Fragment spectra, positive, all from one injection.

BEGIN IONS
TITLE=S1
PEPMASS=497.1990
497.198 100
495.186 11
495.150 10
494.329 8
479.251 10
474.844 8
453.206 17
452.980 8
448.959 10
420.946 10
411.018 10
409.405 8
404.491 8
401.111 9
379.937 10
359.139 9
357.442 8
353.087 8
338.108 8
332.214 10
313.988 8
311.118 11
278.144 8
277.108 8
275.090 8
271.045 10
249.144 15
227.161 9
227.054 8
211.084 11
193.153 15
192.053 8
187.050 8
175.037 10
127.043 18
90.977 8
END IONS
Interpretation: Tentative composition C22H34NaO11+. Another ion of the same compound would help confirm this. Retention time: 151 s.

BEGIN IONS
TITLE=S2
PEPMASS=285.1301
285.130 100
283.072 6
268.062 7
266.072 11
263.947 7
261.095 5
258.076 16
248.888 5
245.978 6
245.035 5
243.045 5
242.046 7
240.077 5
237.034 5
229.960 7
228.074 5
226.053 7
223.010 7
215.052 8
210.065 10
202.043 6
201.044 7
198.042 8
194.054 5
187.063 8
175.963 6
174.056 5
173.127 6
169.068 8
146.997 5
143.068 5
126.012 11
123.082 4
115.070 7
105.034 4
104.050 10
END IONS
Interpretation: Low-mass fragments fit 123.082 C8H11O+, 104.050 C7H6N+. Retention time: 137 s.

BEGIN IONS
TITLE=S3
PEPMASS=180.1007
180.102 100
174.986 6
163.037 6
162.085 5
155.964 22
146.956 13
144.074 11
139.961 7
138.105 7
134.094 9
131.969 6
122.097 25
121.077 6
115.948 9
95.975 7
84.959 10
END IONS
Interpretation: Mass differences fit CH2O2 to 134.094. Low-mass fragments fit 122.097 C8H12N+. Retention time: 128 s.

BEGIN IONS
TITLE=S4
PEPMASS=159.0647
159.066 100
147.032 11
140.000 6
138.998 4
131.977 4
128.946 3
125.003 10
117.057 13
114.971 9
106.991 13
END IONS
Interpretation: Tentative composition C7H11O4+. Retention time: 147 s.

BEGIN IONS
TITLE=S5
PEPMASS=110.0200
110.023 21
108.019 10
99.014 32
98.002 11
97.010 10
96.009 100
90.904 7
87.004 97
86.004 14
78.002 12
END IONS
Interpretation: Reads as magnesium adduct ion (MgC2H7O2Na+). A better scan would help confirm this. Retention time: 127 s.

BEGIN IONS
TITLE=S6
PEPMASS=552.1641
552.163 46 C24H30N3O10S+ precursor
549.068 4
530.563 4
527.999 5
527.498 9
526.994 29
526.010 5
508.776 4
500.104 4
477.126 11
470.989 5
425.130 7
424.131 6
423.116 31 C22H19N2O7+ (C2H11NO3S lost)
418.134 5 C21H24NO6S+ (C3H6N2O4 lost)
376.982 5
352.297 4
331.115 5
245.083 12 C11H17O4S+
245.055 6 C12H9N2O4+
237.000 5
235.043 5
233.059 11
229.920 5
229.085 6
223.097 8 C12H15O4+
204.069 9 C8H14NO3S+
203.070 100 C12H11O3+
179.047 14 C5H11N2O3S+
173.057 4 C6H9N2O4+
162.113 4 C7H16NO3+
155.063 4 C7H11N2S+
145.102 6 C11H13+
133.971 5
121.030 5
115.963 8
END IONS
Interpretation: Ion C24H30N3O10S+, likely [M+H]+ of C24H29N3O10S; structure open. A better scan would help confirm this. Retention time: 127 s.
Structure candidates for C24H29N3O10S [M+H]+, most likely first: CC1(C)Oc2ccc3ccc(=O)oc3c2C(SCC(NC(=O)CCC(N)C(=O)O)C(=O)NCC(=O)O)C1O (in silico), p=13%; not listed, p=87%

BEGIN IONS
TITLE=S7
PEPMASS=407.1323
407.137 27 C20H23O9+ precursor
391.080 13
390.029 6
389.126 8 C20H21O8+ (H2O lost)
387.252 7
368.068 11
365.109 7
363.297 10
363.092 7
362.917 6
355.061 8
337.091 5 C16H17O8+ (C4H6O lost)
334.208 8
299.086 6
273.077 12 C15H13O5+ (C5H10O4 lost)
251.930 8
248.984 7
246.081 33
245.080 100 C14H13O4+ (C6H10O5 lost)
241.083 10
233.086 6
229.088 12
227.070 28 C14H11O3+ (C6H12O6 lost)
217.085 12 C13H13O3+ (C7H10O6 lost)
215.077 10 C6H15O8+ (C14H8O lost)
203.073 27
199.073 5 C13H11O2+
187.071 6
184.055 6
175.038 17 C10H7O3+
149.058 9 C9H9O2+
146.062 7
128.060 6
127.040 8
125.022 5 C6H5O3+
85.027 11 C4H5O2+
END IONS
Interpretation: Ion C20H23O9+, likely [M+H]+ of C20H22O9; structure open. Retention time: 144 s.
Structure candidates for C20H24O10 [M+H-H2O]+, most likely first: Praeroside II, CC1(C)Oc2ccc3ccc(=O)oc3c2C(O)C1OC1OC(CO)C(O)C(O)C1O, p=7%; CC1(C)Oc2ccc3ccc(=O)oc3c2C(OC2OC(CO)C(O)C(O)C2O)C1O, p=3%; not listed, p=90%

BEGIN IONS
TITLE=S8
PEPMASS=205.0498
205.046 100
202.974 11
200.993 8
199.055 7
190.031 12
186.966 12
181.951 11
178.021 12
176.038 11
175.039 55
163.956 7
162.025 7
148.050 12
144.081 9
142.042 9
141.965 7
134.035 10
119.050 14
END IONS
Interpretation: Mass differences fit CH2O to 175.039, C3H2O3 to 119.050. Tentative formulas, best first: C11H9O4+, score 0.46. Retention time: 142 s.

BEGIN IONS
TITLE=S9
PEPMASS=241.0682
241.068 100 C9H14NaO6+ precursor
239.238 1
223.259 1
199.981 1
199.050 1
187.024 1
182.050 1
181.047 12 C7H10NaO4+ (C2H4O2 lost)
181.022 2
176.942 1
173.970 1
169.953 1
165.093 1
159.064 6
155.001 1
146.012 1
131.092 1
117.057 1
105.034 1 C7H5O+ (C2H9NaO5 lost)
95.927 1
83.011 1 C2H4NaO2+ (C7H10O4 lost)
END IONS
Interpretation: Likely triacetin, CC(=O)OCC(COC(C)=O)OC(C)=O (C9H14O6, [M+Na]+). Likely class: Glycerolipids. A better scan would help confirm this. Retention time: 145 s.
Structure candidates for C9H14O6 [M+Na]+, most likely first: triacetin, CC(=O)OCC(COC(C)=O)OC(C)=O, p=84%; not listed, p=16%

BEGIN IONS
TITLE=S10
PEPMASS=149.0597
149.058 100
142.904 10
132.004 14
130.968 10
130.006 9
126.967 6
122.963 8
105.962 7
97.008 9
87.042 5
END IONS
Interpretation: Tentative composition C9H9O2+. A better scan would help confirm this. Retention time: 139 s.

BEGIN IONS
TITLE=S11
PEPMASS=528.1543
525.197 11
519.496 13
493.536 17
482.156 11
407.131 17 C20H23O9+ (C3H7NO2S lost)
404.877 11
386.964 14
380.150 11
370.922 10
367.123 14
366.096 27 C20H16NO6+ (C3H14O5S lost)
287.090 10
281.140 12
276.996 17
273.069 15
263.093 11
260.928 13
254.072 11
245.084 100
229.077 16
223.056 19
207.068 14 C8H15O4S+
203.071 39 C12H11O3+
201.158 10
195.012 11
193.158 12 C13H21O+
179.152 13
175.038 30 C10H7O3+
173.076 14
173.057 12
167.971 11
147.042 10
145.104 12 C8H17S+
133.052 12
132.010 10 C4H6NO2S+
119.084 11
END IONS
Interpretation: Ion C23H30NO11S+, likely [M+H]+ of C23H29NO11S; structure open. A better scan would help confirm this. Retention time: 127 s.
Structure candidates for C23H29NO11S [M+H]+, most likely first: CC1(C)Oc2ccc3ccc(=O)oc3c2C(SCC(N)C(=O)O)C1OC1OC(CO)C(O)C(O)C1O (in silico), p=14%; not listed, p=86%

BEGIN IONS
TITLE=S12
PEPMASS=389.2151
387.237 7
382.072 7
368.025 8
356.895 7
344.932 6
343.177 7 C17H27O7+ (C2H6O lost)
339.413 8
323.219 7
307.277 10
280.995 6
235.052 6
227.161 22
215.045 11
209.152 100 C13H21O2+ (C6H12O6 lost)
191.143 46 C13H19O+ (C6H14O7 lost)
188.095 6
177.156 7
175.072 6
164.156 12
163.150 18
155.112 6
151.111 8 C10H15O+
151.018 6
150.100 7
149.096 47 C10H13O+
137.095 9 C9H13O+
135.081 6 C9H11O+
131.088 7
125.098 12
123.080 13 C8H11O+
122.106 8
121.065 19 C8H9O+
117.053 10 C5H9O3+
109.100 6 C8H13+
109.066 10 C7H9O+
99.080 6 C6H11O+
END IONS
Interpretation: Ion C19H33O8+, likely [M+H]+ of C19H32O8; structure open. Retention time: 125 s.
Structure candidates for C19H32O8 [M+H]+, most likely first: icariside B5, CC1=CC(=O)CC(C)(C)C1(O)CCC(C)OC1OC(CO)C(O)C(O)C1O, p=15%; 9,13-Dihydroxy-4-megastigmen-3-one 9-glucoside, CC(CCC1C(CO)=CC(=O)CC1(C)C)OC1OC(CO)C(O)C(O)C1O, p=12%; Ascleposide E, CC(=O)CCC1C2(C)COC1(C)CC(OC1OC(CO)C(O)C(O)C1O)C2, p=4%; not listed, p=69%

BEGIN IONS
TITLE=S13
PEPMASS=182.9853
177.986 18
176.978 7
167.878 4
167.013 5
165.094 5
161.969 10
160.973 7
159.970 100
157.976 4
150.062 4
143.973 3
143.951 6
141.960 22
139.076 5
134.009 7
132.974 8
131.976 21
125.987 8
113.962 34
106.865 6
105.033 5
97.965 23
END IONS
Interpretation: Likely inorganic or metal-containing ion. Retention time: 141 s.

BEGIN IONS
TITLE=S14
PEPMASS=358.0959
356.176 11
356.073 9
354.001 8
340.096 12
338.130 16
329.988 8
327.976 10
312.027 8
311.017 10
309.028 10
304.847 9
264.983 10
239.045 8
237.074 50 C12H13O5+ (C3H7NO2S lost)
234.910 9
234.108 9
220.065 9 C8H14NO4S+ (C7H6O3 lost)
219.110 15
219.066 30 C12H11O4+ (C3H9NO3S lost)
205.027 7
204.073 10
194.052 15
193.002 9
191.179 11
191.097 10
177.058 100 C7H13O3S+ (C8H7NO4 lost)
177.027 16
175.032 8
174.089 8
167.029 8
163.146 14
163.074 35 C10H11O2+ (C5H9NO5S lost)
153.070 14 C12H9+
138.916 9
133.061 9
100.109 9
END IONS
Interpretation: Ion C15H20NO7S+, likely [M+H]+ of C15H19NO7S; structure open. A better scan would help confirm this. Retention time: 137 s.

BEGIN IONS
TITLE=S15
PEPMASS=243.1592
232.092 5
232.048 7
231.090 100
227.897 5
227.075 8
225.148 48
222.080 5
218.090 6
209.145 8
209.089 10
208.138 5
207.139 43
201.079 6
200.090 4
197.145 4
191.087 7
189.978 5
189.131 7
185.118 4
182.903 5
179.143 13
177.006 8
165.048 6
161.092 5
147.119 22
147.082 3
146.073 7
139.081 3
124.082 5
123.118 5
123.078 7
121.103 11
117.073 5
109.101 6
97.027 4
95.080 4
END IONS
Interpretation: Ion formula C13H23O4+; adduct and structure open. Another ion of the same compound would help confirm this. Some main peaks are unassigned, so the spectrum may be mixed. Retention time: 135 s.

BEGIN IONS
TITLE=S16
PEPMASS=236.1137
219.054 7
218.052 8
214.948 8
168.975 6
161.065 6
160.066 5
159.064 100 C7H11O4+ (C2H7NO2 lost)
158.991 5
154.931 5
149.094 6
105.069 5 C8H9+ (CH9NO6 lost)
END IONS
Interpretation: [M+NH4]+ of C9H14O6; best candidate, uncertain: triacetin, CC(=O)OCC(COC(C)=O)OC(C)=O. A better scan would help confirm this. Retention time: 144 s.
Structure candidates for C9H14O6 [M+NH4]+, most likely first: triacetin, CC(=O)OCC(COC(C)=O)OC(C)=O, p=51%; not listed, p=49%

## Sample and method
Sample origin: Citrus sinensis
Instrument: maXis 4G
Study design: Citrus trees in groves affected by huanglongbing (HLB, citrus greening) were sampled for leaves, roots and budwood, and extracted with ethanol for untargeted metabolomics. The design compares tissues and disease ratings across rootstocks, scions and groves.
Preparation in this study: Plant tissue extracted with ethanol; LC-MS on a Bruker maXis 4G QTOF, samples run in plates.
Sample: hlb disease rating: 1; health: Non-Survivor; strain: Ruby Red; genotype: rootstock: 897 (Cleo x Flying Dragon Trifoliate); material: Roots
Dataset: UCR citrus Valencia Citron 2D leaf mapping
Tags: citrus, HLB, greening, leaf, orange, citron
